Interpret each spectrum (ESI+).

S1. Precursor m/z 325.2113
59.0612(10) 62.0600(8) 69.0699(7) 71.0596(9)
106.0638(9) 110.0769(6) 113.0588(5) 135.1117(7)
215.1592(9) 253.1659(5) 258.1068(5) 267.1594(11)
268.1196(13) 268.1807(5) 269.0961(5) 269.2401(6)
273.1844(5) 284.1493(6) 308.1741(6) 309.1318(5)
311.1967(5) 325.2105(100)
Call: Small ions: 69.0699 C5H9+, 62.0600 C2H8NO+. No formula scored well. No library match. Elutes at 2.8 min.

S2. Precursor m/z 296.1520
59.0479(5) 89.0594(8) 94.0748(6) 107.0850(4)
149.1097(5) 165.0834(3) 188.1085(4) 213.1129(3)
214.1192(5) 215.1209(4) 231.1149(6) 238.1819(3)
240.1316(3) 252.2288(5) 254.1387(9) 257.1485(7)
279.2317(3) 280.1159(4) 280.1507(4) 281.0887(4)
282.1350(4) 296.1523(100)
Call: Small ions: 107.0850 C8H11+, 89.0594 C4H9O2+. Possible markers: 89.0594 (polyethylene glycol unit). No formula scored well. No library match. Elutes at 2.9 min.

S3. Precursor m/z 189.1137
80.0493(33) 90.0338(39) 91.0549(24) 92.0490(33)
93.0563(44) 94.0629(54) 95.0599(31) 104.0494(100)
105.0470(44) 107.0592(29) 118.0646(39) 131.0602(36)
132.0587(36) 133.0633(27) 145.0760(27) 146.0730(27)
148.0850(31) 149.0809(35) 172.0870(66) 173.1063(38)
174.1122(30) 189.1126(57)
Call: Tentative composition C10H13N4+. (p = 0.58). Elutes at 2.9 min.
Fragment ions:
189.1126 = precursor
172.0870 = C10H10N3+ loss of NH3
145.0760 = C9H9N2+ loss of CH4N2
133.0633 = C7H7N3+•
131.0602 = C8H7N2+ loss of C2H6N2
118.0646 = C8H8N+ loss of C2H5N3
104.0494 = C7H6N+ loss of C3H7N3
95.0599 = C5H7N2+ loss of C5H6N2
93.0563 = C6H7N+•
92.0490 = C6H6N+ loss of C4H7N3
91.0549 = C7H7+ loss of C3H6N4
90.0338 = C6H4N+ loss of C4H9N3
80.0493 = C5H6N+

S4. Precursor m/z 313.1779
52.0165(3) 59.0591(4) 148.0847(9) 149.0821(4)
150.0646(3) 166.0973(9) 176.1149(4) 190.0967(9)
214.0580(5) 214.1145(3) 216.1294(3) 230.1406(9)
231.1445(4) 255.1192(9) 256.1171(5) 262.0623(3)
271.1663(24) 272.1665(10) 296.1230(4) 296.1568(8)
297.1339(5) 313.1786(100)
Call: Neutral losses: C2H2O to 271.1663. Small ions: 166.0973 C8H12N3O+, 149.0821 C7H9N4+. No formula scored well. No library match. Elutes at 2.9 min.

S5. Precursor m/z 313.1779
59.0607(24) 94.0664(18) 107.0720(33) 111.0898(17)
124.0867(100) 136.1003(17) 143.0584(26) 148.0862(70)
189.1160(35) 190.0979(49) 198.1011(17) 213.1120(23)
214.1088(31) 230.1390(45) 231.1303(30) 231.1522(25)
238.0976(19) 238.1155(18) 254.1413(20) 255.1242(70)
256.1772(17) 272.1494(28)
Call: Tentative composition C16H21N6O+. This ion alone may not settle the call. (p = 0.58). Elutes at 3.0 min.
Fragment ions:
272.1494 = C14H18N5O+ loss of C2H3N
255.1242 = C14H15N4O+ loss of C2H6N2
238.0976 = C14H12N3O+ loss of C2H9N3
230.1390 = C12H16N5+ loss of C4H5NO
214.1088 = C11H12N5+ loss of C5H9NO
190.0979 = C10H12N3O+
148.0862 = C8H10N3+
136.1003 = C8H12N2+•
124.0867 = C6H10N3+
107.0720 = C7H9N+•
59.0607 = C2H7N2+

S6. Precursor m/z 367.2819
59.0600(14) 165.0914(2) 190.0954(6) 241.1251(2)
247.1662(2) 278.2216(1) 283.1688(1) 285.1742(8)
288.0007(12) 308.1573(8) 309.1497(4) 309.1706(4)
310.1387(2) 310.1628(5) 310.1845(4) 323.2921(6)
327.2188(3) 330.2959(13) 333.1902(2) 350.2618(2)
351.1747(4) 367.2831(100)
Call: Neutral losses: CO2 to 323.2921. Small ions: 165.0914 C10H13O2+, 59.0600 C2H7N2+. No formula scored well. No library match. Elutes at 3.0 min.

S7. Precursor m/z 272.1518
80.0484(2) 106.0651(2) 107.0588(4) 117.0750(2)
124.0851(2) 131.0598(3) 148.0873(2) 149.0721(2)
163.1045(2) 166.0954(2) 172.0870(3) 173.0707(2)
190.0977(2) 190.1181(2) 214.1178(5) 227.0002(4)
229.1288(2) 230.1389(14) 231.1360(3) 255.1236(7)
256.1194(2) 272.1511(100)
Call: Small ions: 172.0870 C10H10N3+, 131.0598 C8H7N2+, 106.0651 C7H8N+. No formula scored well. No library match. Elutes at 3.1 min.

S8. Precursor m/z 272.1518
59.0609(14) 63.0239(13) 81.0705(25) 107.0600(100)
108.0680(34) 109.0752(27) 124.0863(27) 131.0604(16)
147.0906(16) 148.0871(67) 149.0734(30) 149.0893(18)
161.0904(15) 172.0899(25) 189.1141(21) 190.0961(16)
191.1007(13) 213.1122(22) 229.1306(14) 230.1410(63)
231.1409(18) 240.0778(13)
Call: Neutral losses: C2H2O to 230.1410. Small ions: 148.0871 C8H10N3+, 131.0604 C8H7N2+, 124.0863 C6H10N3+, 107.0600 C6H7N2+, 59.0609 C2H7N2+. No formula scored well. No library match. Elutes at 3.1 min.

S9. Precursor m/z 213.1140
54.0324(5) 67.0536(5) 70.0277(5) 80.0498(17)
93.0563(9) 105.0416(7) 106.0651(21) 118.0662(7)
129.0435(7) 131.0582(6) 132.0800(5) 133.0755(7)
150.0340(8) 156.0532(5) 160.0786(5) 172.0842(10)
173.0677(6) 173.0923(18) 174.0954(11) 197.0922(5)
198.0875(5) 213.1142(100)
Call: Tentative composition C12H13N4+. Elutes at 3.1 min.

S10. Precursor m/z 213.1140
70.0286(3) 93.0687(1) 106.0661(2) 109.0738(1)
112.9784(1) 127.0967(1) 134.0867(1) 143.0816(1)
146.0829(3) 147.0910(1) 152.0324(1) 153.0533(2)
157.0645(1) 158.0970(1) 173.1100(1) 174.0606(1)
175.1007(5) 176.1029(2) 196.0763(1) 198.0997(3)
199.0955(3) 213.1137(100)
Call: Tentative composition C12H13N4+. This ion alone may not settle the call. Elutes at 3.1 min.

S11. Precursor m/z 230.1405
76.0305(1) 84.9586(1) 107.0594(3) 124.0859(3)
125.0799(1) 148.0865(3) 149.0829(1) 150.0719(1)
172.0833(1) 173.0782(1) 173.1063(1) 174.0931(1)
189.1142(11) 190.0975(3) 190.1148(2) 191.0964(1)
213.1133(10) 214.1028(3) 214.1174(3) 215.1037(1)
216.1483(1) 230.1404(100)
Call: Tentative composition C12H16N5+. (p = 0.57). Elutes at 3.2 min.
Fragment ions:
230.1404 = precursor
213.1133 = C12H13N4+ loss of NH3
189.1142 = C10H13N4+ loss of C2H3N
173.1063 = C11H13N2+ loss of CH3N3
149.0829 = C7H9N4+ loss of C5H7N
148.0865 = C8H10N3+ loss of C4H6N2
124.0859 = C6H10N3+
107.0594 = C6H7N2+

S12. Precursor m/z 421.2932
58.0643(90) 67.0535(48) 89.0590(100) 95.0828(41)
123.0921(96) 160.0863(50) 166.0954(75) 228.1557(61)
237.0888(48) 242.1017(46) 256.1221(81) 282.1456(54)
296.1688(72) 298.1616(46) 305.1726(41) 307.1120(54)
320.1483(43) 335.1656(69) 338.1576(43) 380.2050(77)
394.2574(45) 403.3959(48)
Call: Tentative composition C23H42NaO5+. This ion alone may not settle the call. Much of the strong signal is not assigned to this ion. Elutes at 3.2 min.

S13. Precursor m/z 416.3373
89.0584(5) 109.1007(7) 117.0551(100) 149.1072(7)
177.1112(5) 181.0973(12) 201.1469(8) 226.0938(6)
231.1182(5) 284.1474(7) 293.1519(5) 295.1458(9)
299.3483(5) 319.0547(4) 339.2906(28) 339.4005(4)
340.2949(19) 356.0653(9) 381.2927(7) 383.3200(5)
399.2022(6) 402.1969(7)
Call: Tentative composition C23H46NO5+. Elutes at 3.2 min.
Fragment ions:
117.0551 = C5H9O3+
109.1007 = C8H13+

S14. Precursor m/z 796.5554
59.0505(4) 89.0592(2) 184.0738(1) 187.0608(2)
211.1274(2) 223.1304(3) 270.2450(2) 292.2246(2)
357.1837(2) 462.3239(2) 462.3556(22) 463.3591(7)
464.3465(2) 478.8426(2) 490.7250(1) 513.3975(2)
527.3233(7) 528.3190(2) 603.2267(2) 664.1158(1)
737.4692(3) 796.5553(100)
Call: Tentative composition C42H79NNaO11+. (p = 0.58). Elutes at 3.3 min.
Fragment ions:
796.5553 = precursor
527.3233 = C28H47O9+
462.3556 = C26H49NNaO4+
292.2246 = C16H31NNaO2+
223.1304 = C11H20NaO3+
187.0608 = C8H11O5+
Ranked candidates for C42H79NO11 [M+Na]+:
Rhizoleucinoside, CCCCCCCC(CC(=O)NC(CO)CC(C)C)OC(=O)CC(CCCCCCC)OC(=O)CC(CCCCCCC)OC1OC(C)C(O)C(O)C1O 0.39
other 0.61

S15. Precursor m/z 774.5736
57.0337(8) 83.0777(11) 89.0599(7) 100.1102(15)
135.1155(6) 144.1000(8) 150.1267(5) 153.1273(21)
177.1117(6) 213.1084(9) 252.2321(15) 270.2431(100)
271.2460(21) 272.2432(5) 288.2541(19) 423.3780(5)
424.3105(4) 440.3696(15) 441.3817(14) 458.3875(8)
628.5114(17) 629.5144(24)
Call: [M+H]+ of C42H79NO11; a weak lead is Rhizoleucinoside, CCCCCCCC(CC(=O)NC(CO)CC(C)C)OC(=O)CC(CCCCCCC)OC(=O)CC(CCCCCCC)OC1OC(C)C(O)C(O)C1O or something close to it. (p = 0.68). Elutes at 3.3 min.
Fragment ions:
629.5144 = C40H69O5+
288.2541 = C16H34NO3+
270.2431 = C16H32NO2+
252.2321 = C16H30NO+
153.1273 = C10H17O+
150.1267 = C10H16N+
57.0337 = C3H5O+
Ranked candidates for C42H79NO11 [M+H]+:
Rhizoleucinoside, CCCCCCCC(CC(=O)NC(CO)CC(C)C)OC(=O)CC(CCCCCCC)OC(=O)CC(CCCCCCC)OC1OC(C)C(O)C(O)C1O 0.68
other 0.32

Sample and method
Organism: Mus musculus
Study design: Metabolite profiles of mouse gastric antrum and corpus tissue are compared with their isolated glands. The design supports comparing antrum with corpus, and each tissue with its isolated glands.
Material: gastric corpus isolated glands
Method: lipidomics CSH positive MS/MS
Dataset: Metabolomics Workbench ST000354 - GNPS - Metabolite comparison of mouse gastric tissue and glands
